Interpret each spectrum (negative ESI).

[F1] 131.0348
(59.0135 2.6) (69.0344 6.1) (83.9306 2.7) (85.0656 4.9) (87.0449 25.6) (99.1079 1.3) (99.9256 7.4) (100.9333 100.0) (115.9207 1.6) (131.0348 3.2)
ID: Composition C5H7O4-; not identified further. A better scan would help confirm this. Much of the strong signal is not assigned to this ion. The spectrum may be mixed. Retention 245 s. CE 35.

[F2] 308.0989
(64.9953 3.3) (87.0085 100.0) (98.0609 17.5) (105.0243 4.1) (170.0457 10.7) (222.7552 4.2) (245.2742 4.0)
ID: Tentatively N-acetylneuraminate, CC(=O)NC1C(O)CC(O)(C(=O)O)OC1C(O)C(O)CO (C11H19NO9, [M-H]-). Likely class: Organooxygen compounds. Retention 246 s. CE 35.
Ranked candidates for C11H19NO9 [M-H]-: N-acetylneuraminate, CC(=O)NC1C(O)CC(O)(C(=O)O)OC1C(O)C(O)CO 0.52; Aceneuramic acid, CC(=O)NC(C(O)CC(=O)C(=O)O)C(O)C(O)C(O)CO 0.08; other 0.40
Peak assignments: 87.0085: C3H3O3-; 98.0609: C5H8NO-; 170.0457: C7H8NO4-

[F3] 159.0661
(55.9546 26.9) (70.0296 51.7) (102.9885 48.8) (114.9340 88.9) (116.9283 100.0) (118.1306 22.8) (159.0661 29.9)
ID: Tentative composition C7H11O4-. A better scan would help confirm this. Much of the strong signal is not assigned to this ion. Retention 246 s. CE 35.

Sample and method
Organism or sample type: Homo sapiens
Mass spectrometer: Thermo Fusion Tribrid Orbitrap
Material: colon biopsy
Clinical group: ulcerative colitis
Treatment: before FMT-AID
Run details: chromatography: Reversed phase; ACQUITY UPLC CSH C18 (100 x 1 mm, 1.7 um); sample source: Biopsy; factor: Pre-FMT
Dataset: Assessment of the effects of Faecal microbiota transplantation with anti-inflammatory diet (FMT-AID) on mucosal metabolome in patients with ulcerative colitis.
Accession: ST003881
